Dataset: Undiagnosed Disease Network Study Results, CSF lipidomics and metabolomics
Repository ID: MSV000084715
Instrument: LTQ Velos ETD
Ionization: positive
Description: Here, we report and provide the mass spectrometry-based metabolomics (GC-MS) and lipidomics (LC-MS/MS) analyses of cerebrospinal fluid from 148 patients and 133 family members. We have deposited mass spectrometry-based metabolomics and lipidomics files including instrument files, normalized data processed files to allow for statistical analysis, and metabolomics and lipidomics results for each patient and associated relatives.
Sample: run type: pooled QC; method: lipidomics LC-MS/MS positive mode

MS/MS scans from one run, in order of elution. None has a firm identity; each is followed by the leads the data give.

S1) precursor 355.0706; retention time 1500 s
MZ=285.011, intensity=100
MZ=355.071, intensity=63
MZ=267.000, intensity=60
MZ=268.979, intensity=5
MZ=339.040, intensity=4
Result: Reads as siloxane background ion. Confidence 0.95.

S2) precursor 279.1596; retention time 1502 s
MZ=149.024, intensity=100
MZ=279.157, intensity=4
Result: Ion C16H23O4+, likely [M+H]+ of C16H22O4; structure open. Likely class: Benzene and substituted derivatives. Confidence 0.77.
Possible structures for C16H22O4 [M+H]+ (probability): Dibutyl phthalate, CCCCOC(=O)c1ccccc1C(=O)OCCCC 0.27; Diisobutyl phthalate, CC(C)COC(=O)c1ccccc1C(=O)OCC(C)C 0.07; Octyl hydrogen phthalate, CCCCCCCCOC(=O)c1ccccc1C(=O)O 0.07; not listed 0.59
Assigned peaks: 279.157 C16H23O4+ precursor; 149.024 C8H5O3+

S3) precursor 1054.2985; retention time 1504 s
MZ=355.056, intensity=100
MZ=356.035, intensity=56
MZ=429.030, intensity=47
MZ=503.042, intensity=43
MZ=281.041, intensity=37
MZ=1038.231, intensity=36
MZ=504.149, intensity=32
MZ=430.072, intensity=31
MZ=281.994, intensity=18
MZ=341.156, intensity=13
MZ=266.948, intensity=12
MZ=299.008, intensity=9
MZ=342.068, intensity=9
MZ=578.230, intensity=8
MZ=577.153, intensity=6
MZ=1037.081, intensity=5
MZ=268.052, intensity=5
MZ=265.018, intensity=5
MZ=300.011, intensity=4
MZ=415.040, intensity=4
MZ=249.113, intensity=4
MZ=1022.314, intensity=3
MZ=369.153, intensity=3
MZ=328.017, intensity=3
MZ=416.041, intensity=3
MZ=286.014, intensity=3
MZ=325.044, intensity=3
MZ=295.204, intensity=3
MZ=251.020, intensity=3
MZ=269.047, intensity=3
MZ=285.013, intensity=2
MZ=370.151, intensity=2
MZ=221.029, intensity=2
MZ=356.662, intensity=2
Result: Reads as siloxane background ion. A better scan would help confirm this. Confidence 0.93.

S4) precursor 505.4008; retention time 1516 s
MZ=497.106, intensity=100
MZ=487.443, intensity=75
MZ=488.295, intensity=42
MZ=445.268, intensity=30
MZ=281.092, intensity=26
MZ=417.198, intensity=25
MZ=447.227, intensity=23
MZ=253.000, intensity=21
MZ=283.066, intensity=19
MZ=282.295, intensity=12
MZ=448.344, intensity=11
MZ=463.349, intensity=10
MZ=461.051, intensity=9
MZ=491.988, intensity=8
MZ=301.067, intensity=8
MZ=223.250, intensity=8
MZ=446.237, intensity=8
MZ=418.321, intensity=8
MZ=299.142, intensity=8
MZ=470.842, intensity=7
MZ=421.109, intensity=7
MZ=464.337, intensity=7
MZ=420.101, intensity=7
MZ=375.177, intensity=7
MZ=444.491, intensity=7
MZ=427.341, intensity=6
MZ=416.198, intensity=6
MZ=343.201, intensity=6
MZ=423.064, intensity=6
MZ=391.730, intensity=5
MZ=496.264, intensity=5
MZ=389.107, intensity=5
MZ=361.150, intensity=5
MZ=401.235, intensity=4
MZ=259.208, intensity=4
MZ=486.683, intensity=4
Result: Reads as siloxane background ion. A better scan would help confirm this. Confidence 0.93.

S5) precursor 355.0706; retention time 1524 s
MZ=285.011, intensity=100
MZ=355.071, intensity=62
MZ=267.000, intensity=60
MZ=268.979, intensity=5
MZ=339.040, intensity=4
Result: Reads as siloxane background ion. Confidence 0.95.

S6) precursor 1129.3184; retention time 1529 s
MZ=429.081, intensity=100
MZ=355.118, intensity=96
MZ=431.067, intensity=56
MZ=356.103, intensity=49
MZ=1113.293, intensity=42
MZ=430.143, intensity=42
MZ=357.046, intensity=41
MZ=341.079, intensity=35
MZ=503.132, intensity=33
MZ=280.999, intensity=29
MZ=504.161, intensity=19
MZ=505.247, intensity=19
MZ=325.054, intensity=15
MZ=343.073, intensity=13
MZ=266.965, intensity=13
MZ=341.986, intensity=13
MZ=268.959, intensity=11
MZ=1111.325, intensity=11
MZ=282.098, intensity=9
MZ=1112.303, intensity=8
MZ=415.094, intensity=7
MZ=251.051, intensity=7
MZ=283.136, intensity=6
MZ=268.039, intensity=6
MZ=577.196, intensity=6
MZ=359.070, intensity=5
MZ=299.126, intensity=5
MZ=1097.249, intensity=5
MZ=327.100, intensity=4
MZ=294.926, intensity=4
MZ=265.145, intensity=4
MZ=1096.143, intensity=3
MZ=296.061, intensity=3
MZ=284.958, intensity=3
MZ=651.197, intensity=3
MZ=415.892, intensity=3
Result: Reads as siloxane background ion. A better scan would help confirm this. Confidence 0.93.

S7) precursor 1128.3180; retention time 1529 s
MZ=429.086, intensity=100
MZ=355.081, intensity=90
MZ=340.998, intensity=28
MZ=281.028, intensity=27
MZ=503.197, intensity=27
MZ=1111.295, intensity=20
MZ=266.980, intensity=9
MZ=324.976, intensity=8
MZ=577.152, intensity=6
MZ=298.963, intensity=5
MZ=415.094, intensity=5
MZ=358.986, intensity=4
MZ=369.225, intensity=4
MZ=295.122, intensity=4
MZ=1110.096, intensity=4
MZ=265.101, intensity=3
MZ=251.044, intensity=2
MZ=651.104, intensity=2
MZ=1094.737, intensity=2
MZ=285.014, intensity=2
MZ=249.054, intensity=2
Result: Reads as siloxane background ion. A better scan would help confirm this. Confidence 0.93.

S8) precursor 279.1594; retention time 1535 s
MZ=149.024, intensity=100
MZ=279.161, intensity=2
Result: Ion C16H23O4+, likely [M+H]+ of C16H22O4; structure open. Confidence 0.77.
Possible structures for C16H22O4 [M+H]+ (probability): Dibutyl phthalate, CCCCOC(=O)c1ccccc1C(=O)OCCCC 0.27; Diisobutyl phthalate, CC(C)COC(=O)c1ccccc1C(=O)OCC(C)C 0.07; Octyl hydrogen phthalate, CCCCCCCCOC(=O)c1ccccc1C(=O)O 0.06; not listed 0.60
Assigned peaks: 279.161 C16H23O4+ precursor; 149.024 C8H5O3+

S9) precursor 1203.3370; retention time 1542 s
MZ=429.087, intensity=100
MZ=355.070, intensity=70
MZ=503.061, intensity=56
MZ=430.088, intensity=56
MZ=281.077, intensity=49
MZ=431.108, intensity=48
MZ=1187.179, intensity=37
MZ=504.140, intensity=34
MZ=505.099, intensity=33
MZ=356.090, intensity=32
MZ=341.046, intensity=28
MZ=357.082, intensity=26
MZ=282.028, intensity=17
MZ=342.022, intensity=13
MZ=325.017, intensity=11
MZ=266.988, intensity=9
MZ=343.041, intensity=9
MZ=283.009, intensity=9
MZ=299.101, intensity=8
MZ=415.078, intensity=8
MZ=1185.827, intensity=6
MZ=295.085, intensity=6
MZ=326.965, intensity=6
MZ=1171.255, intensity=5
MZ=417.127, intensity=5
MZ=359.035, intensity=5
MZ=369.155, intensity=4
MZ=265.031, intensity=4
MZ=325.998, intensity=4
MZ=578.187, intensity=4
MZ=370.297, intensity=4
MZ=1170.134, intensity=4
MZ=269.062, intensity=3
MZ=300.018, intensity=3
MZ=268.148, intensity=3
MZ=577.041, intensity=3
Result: Reads as siloxane background ion. A better scan would help confirm this. Confidence 0.93.

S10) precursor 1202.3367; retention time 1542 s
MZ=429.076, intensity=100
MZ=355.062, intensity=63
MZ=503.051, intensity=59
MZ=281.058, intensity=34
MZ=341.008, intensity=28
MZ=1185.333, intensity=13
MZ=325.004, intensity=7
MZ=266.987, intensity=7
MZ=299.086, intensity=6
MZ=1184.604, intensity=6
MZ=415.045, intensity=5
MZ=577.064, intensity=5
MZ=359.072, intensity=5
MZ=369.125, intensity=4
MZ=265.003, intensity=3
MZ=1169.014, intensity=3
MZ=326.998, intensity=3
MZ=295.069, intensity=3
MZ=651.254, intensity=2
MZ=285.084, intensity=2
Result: Reads as siloxane background ion. A better scan would help confirm this. Confidence 0.93.

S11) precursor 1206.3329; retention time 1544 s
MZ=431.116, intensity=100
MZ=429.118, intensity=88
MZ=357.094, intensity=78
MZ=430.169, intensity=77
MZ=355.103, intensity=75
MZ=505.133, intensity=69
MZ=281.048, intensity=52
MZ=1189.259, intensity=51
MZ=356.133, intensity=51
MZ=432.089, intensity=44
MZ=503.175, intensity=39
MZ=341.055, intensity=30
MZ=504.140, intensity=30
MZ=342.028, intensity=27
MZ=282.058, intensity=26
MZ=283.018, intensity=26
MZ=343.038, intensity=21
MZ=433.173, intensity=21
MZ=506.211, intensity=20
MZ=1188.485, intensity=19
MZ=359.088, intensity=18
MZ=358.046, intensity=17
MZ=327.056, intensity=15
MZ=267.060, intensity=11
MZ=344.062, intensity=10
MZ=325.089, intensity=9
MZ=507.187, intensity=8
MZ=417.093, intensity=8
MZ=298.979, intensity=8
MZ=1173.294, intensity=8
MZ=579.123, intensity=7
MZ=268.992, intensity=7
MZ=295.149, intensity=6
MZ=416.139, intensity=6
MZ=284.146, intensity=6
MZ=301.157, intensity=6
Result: Reads as siloxane background ion. A better scan would help confirm this. Confidence 0.93.

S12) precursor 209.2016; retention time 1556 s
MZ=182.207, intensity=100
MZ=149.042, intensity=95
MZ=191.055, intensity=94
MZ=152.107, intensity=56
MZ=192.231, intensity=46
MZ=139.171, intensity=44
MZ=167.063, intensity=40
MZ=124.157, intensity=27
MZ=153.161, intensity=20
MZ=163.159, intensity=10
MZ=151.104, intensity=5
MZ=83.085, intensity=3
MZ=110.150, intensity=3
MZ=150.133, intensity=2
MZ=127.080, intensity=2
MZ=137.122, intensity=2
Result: The ion is C13H25N2+. A better scan would help confirm this.

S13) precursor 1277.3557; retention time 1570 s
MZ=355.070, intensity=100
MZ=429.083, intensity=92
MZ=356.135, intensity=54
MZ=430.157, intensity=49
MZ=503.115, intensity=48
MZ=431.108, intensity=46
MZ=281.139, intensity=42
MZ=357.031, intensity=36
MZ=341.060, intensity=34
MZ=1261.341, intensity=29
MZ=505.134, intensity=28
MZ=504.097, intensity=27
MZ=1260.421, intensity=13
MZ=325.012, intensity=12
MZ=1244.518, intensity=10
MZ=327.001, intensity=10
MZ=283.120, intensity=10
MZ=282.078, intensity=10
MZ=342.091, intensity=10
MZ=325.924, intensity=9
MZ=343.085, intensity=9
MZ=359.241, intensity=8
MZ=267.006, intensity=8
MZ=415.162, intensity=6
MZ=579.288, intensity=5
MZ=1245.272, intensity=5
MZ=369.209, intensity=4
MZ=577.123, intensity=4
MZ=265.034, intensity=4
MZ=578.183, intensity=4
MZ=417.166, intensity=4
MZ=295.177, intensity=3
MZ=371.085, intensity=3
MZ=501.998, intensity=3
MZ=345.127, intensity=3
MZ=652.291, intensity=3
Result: Reads as siloxane background ion. A better scan would help confirm this. Confidence 0.93.

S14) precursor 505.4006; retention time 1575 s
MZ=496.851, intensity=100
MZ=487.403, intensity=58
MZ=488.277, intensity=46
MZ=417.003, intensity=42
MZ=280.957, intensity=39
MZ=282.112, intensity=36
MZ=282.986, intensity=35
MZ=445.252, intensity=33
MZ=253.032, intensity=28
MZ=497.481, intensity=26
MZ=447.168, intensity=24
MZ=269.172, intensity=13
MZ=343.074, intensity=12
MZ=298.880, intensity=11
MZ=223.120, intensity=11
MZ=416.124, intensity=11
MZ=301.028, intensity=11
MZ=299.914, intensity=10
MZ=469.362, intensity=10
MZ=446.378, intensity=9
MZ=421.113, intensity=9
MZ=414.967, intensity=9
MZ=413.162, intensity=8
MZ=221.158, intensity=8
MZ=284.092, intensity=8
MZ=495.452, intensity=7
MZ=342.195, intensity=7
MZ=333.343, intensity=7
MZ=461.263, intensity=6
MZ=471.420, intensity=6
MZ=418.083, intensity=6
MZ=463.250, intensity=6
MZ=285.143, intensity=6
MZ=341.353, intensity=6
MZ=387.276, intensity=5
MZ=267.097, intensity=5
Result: Reads as siloxane background ion. A better scan would help confirm this. Confidence 0.93.

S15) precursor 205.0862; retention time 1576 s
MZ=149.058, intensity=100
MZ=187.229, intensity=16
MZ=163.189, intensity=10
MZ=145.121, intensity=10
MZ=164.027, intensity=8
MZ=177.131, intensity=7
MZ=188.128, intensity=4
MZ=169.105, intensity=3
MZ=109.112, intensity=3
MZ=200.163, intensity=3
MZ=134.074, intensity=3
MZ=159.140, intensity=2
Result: Best ion formula, uncertain: C12H13O3+. A better scan would help confirm this.

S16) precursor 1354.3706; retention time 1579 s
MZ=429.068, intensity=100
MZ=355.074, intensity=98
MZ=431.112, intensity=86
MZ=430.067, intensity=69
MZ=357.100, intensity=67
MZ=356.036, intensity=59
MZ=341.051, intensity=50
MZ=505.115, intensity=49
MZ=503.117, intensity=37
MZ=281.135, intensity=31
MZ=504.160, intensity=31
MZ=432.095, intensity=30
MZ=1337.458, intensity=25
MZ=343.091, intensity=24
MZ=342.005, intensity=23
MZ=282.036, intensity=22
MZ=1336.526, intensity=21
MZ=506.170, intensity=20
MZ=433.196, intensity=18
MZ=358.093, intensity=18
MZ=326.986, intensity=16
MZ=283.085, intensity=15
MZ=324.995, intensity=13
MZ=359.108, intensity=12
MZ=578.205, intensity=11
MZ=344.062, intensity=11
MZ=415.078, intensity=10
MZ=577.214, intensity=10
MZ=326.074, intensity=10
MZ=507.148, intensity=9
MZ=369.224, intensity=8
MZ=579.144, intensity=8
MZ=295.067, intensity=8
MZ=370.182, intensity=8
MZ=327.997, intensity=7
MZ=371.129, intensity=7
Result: Reads as siloxane background ion. A better scan would help confirm this. Confidence 0.93.
